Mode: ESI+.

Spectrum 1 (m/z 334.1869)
316.201 (100), 315.197 (65), 259.198 (13), 229.981 (14), 224.258 (13), 218.127 (17), 171.105 (15), 169.086 (50, C9H13O3+ (C6H15NO4 lost)), 164.927 (17), 162.125 (15), 157.089 (15), 154.103 (14), 149.061 (19, C9H9O2+ (C6H19NO5 lost)), 131.071 (46, C6H11O3+), 125.060 (18, C7H9O2+), 115.076 (26, C6H11O2+), 113.060 (29, C6H9O2+), 109.066 (22, C7H9O+), 101.060 (39, C5H9O2+), 99.044 (76, C5H7O2+), 97.065 (80, C6H9O+), 95.086 (21, C7H11+)
ID: C15H28NO7+; most likely C15H24O7 as [M+NH4]+. No structure assigned. A better scan would help confirm this. Retention 202 s.

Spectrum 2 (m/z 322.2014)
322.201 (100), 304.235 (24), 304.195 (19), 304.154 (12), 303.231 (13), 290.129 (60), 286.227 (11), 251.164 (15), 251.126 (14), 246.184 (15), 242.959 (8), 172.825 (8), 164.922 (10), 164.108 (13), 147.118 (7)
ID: The ion is C18H28NO4+. A better scan would help confirm this. Retention 203 s.

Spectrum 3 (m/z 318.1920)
300.205 (21), 272.210 (15), 261.857 (5), 235.194 (5), 235.178 (5), 230.043 (5), 211.957 (5), 196.131 (8), 169.087 (7, C9H13O3+ (C6H15NO3 lost)), 157.960 (5), 157.087 (41, C8H13O3+ (C7H15NO3 lost)), 147.991 (5), 141.091 (7, C8H13O2+ (C7H15NO4 lost)), 122.152 (6), 115.076 (25, C6H11O2+), 113.060 (12, C6H9O2+), 101.060 (11, C5H9O2+), 99.044 (100, C5H7O2+), 97.065 (29, C6H9O+), 95.086 (5, C7H11+)
ID: C15H28NO6+; most likely C15H24O6 as [M+NH4]+. No structure assigned. Retention 206 s.

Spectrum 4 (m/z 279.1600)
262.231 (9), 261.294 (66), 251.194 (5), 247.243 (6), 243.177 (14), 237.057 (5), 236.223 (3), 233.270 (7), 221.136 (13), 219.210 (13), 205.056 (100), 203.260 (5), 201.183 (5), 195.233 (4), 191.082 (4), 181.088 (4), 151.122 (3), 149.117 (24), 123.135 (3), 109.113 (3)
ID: The ion is C16H23O4+. A better scan would help confirm this. Retention 209 s.

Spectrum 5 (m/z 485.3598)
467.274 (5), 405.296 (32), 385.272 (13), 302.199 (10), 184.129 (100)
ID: Ion formula probably C26H49N2O6+. A better scan would help confirm this. Retention 211 s.

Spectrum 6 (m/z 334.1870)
316.202 (100), 280.876 (21), 274.185 (34), 274.118 (22), 258.183 (21), 248.201 (20), 246.216 (24), 169.086 (46, C9H13O3+ (C6H15NO4 lost)), 157.086 (24, C8H13O3+ (C7H15NO4 lost)), 131.071 (55, C6H11O3+), 123.080 (33, C8H11O+), 121.102 (20, C9H13+), 115.076 (58, C6H11O2+), 114.067 (37), 113.060 (48, C6H9O2+), 111.081 (24, C7H11O+), 109.065 (27, C7H9O+), 101.060 (50, C5H9O2+), 99.044 (95, C5H7O2+), 97.065 (100, C6H9O+), 96.095 (19), 95.086 (27, C7H11+)
ID: C15H28NO7+; most likely C15H24O7 as [M+NH4]+. No structure assigned. A better scan would help confirm this. Retention 212 s.

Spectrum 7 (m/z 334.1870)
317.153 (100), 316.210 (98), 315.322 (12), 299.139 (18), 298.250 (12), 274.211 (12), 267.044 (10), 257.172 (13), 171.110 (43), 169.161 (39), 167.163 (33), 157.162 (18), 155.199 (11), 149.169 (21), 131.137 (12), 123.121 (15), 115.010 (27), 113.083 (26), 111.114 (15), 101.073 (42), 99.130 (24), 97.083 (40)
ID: Ion formula probably C15H28NO7+. A better scan would help confirm this. Much of the strong signal is not assigned to this ion. Retention 213 s.

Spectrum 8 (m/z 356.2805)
227.129 (100, C12H19O4+ (C8H19N lost)), 209.118 (3), 165.092 (48, C10H13O2+ (C10H25NO2 lost)), 139.076 (5, C8H11O2+), 133.087 (13), 121.065 (33, C8H9O+)
ID: Tentatively CC(C)(C)CC(C)(C)c1ccc(OCCOCCOCCO)cc1 or a related isomer (C20H34O4, [M+NH4]+). Class: Benzene and substituted derivatives. Retention 213 s.
Chance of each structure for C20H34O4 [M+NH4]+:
  CC(C)(C)CC(C)(C)c1ccc(OCCOCCOCCO)cc1, p=38%
  CCCCCC(C)(C)c1ccc(OCCOCCOCCO)cc1, p=6%
  other, p=56%

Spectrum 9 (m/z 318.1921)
316.137 (9), 300.204 (21), 248.228 (9), 187.022 (9), 157.087 (48, C8H13O3+ (C7H15NO3 lost)), 153.021 (9), 115.076 (38, C6H11O2+), 113.060 (73, C6H9O2+), 107.065 (8), 99.044 (100, C5H7O2+), 97.065 (45, C6H9O+), 92.052 (8)
ID: C15H28NO6+; most likely C15H24O6 as [M+NH4]+. No structure assigned. Retention 215 s.

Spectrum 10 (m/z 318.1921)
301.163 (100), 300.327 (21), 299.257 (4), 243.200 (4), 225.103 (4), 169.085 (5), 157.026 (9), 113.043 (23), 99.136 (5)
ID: Ion formula probably C15H28NO6+. A better scan would help confirm this. Retention 216 s.

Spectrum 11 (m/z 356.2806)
356.283 (11, precursor), 227.129 (100, C12H19O4+ (C8H19N lost)), 209.119 (5), 183.102 (4), 165.092 (52, C10H13O2+ (C10H25NO2 lost)), 147.081 (3), 139.076 (5, C8H11O2+), 133.086 (15), 121.065 (31, C8H9O+)
ID: Tentatively CC(C)(C)CC(C)(C)c1ccc(OCCOCCOCCO)cc1 or a related isomer (C20H34O4, [M+NH4]+). Retention 220 s.
Chance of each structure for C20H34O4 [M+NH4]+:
  CC(C)(C)CC(C)(C)c1ccc(OCCOCCOCCO)cc1, p=38%
  CCCCCC(C)(C)c1ccc(OCCOCCOCCO)cc1, p=6%
  other, p=56%

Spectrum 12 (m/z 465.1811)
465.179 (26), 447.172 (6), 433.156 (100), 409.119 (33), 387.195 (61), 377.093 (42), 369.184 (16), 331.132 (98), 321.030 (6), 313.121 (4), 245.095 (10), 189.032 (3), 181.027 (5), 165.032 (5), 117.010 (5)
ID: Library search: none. No formula scored well. Precursor loses CH4O to 433.156, C4H8 to 409.119. Retention 222 s.

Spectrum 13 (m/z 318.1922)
305.140 (6), 254.236 (7), 249.976 (5), 245.165 (6), 143.066 (7), 115.076 (9, C6H11O2+), 113.060 (100, C6H9O2+), 107.963 (5), 99.044 (17, C5H7O2+), 97.065 (9, C6H9O+)
ID: C15H28NO6+; most likely C15H24O6 as [M+NH4]+. No structure assigned. A better scan would help confirm this. Retention 226 s.

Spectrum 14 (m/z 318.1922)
301.165 (100, C15H25O6+ (NH3 lost)), 283.126 (4), 157.117 (5), 113.034 (21)
ID: Ion formula probably C15H28NO6+. A better scan would help confirm this. Retention 226 s.

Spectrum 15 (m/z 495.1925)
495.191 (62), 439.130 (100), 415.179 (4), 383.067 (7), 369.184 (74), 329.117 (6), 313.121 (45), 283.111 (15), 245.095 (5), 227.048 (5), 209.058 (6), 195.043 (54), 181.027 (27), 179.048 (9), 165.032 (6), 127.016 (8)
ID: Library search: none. Tentative formulas, best first: C21H37O9P2+ (100% of fragment height). Precursor loses C4H8 to 439.130. Retention 228 s.

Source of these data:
Acquired on: LTQ Velos ETD
Run type: pooled QC
Method: LC-MS/MS lipidomics, positive mode
Dataset: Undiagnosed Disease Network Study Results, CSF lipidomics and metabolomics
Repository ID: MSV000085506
